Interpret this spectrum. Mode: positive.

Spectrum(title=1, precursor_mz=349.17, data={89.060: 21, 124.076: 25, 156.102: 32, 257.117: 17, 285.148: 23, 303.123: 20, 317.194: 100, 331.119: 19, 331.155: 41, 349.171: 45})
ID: By mass alone: 156.102 C8H14NO2+, 124.076 C7H10NO+, 89.060 C4H9O2+. Commonly read as 89.060 (polyethylene glycol unit), though other structures fit. RT 4.8 min.

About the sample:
Source given for the study: environmental samples
Instrument: Q Exactive
Latitude and longitude as deposited: 34.85 N, 121.48 W
Method: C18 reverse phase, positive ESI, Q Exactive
Material: seawater dissolved organic matter
Extract: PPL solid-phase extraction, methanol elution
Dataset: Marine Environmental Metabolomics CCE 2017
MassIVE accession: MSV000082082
